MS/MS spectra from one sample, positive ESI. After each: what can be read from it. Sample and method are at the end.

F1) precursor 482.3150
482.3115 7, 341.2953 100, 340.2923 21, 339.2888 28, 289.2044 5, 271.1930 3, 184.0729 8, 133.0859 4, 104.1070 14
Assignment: Losses from the precursor: C2H8NO4P to 341.2953. Fragments with one fitting formula: 104.1070 C5H14NO+. No confident formula. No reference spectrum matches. Observed at 1073 s.

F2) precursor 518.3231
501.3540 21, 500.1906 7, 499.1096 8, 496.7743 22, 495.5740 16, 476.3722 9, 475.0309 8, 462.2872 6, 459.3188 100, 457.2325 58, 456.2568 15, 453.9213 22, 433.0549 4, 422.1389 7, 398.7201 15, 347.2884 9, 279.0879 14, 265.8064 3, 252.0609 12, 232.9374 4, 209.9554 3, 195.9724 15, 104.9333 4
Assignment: Composition C24H50NNaO7P+; not identified further. A better scan would help confirm this. Observed at 1085 s.

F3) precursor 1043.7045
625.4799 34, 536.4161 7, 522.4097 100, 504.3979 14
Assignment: Composition C52H105N2O14P2+; not identified further. A better scan would help confirm this. Much of the strong signal is not assigned to this ion. Observed at 1098 s.

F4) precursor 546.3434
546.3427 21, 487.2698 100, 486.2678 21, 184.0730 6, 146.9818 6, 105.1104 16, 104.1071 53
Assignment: Losses from the precursor: C3H9N to 487.2698. Fragments with one fitting formula: 104.1071 C5H14NO+. Often a marker: 104.1071 (choline); isomers are possible. No confident formula. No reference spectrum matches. Observed at 1099 s.

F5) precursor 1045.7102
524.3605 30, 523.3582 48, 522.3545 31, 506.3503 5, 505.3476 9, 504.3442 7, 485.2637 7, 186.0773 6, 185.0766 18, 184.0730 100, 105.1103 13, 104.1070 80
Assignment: Composition C52H105N2O14P2+; not identified further. What was isolated is the M+2 isotope of that ion. (p = 0.92). Observed at 1115 s.

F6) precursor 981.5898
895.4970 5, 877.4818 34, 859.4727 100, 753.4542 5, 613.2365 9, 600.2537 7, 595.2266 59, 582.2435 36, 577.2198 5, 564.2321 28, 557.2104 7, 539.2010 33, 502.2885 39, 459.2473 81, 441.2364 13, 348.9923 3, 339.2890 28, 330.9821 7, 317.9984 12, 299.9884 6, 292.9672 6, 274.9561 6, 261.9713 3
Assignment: Tentative composition C46H92N2NaO14P2+. Another ion of the same compound would help confirm this. (p = 0.73). Observed at 1117 s.

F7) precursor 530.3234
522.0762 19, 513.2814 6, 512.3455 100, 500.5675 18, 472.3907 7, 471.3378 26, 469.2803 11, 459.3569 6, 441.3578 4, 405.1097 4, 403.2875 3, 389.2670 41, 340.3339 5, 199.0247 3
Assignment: Composition C27H49NO7P+; not identified further. A better scan would help confirm this. Observed at 1123 s.

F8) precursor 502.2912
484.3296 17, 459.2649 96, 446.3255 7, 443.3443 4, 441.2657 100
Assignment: Composition C23H46NNaO7P+; not identified further. A better scan would help confirm this. Much of the strong signal is not assigned to this ion. Observed at 1127 s.

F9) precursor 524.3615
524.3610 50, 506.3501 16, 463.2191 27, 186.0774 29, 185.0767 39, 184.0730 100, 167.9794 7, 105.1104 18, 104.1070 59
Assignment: Losses from the precursor: H2O to 506.3501. Tentative composition C26H53NO7P+. What was isolated is the M+2 isotope of that ion. (p = 0.84). Observed at 1145 s.

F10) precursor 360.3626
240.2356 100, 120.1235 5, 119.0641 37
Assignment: Tentative composition C25H46N+. Observed at 1146 s.

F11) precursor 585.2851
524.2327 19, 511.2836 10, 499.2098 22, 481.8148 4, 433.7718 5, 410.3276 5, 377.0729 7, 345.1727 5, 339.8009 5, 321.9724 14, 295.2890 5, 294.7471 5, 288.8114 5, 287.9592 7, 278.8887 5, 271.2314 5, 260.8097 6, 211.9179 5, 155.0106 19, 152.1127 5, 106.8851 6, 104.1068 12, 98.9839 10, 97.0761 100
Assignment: Fragments with one fitting formula: 104.1068 C5H14NO+, 97.0761 C5H9N2+. No confident formula. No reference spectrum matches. Observed at 1151 s.

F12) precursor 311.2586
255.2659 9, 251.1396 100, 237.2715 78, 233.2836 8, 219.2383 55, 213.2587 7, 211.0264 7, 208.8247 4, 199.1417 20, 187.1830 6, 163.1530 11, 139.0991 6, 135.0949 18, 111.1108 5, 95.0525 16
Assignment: Composition C19H35O3+; not identified further. A better scan would help confirm this. Observed at 1166 s.

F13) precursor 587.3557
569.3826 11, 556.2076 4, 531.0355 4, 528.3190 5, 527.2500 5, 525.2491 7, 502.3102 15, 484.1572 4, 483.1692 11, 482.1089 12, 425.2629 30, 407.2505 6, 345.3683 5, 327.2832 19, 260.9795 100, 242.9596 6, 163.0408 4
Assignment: Tentative composition C32H52NaO8+. A better scan would help confirm this. Observed at 1167 s.

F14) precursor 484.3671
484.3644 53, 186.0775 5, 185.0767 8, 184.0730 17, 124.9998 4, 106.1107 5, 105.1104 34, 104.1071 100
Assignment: Probably LPC O-16:0, C24H52NO6P, as [M+H]+. What was isolated is the M+2 isotope of that ion. (p = 0.84). Observed at 1169 s.

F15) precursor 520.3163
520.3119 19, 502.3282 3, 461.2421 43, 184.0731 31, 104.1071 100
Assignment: Losses from the precursor: C3H9N to 461.2421. Probably LPC O-16:0, C24H52NO6P, as [M+K]+. Another ion of the same compound would help confirm this. (p = 0.77). Observed at 1176 s.

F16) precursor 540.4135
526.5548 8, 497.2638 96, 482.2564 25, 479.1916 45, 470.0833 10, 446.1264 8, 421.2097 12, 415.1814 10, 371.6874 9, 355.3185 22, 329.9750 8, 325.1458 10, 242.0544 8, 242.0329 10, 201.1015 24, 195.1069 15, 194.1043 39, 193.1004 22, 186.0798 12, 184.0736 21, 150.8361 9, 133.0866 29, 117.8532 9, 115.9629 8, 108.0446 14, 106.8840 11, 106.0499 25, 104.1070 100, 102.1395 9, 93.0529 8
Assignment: Fragments with one fitting formula: 133.0866 C6H13O3+, 108.0446 C6H6NO+, 106.0499 C3H8NO3+, 104.1070 C5H14NO+. Often a marker: 133.0866 (polyethylene glycol unit), 104.1070 (choline); isomers are possible. No confident formula. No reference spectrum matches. Observed at 1183 s.

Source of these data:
Organism: Homo sapiens
Instrument: LTQ Orbitrap Velos
Method: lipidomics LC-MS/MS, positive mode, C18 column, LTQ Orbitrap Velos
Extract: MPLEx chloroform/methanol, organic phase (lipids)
Material: cultured lung cells, lipid extract
Strain: Calu-3
Treatment: mock infection
Time: 36 h
Title: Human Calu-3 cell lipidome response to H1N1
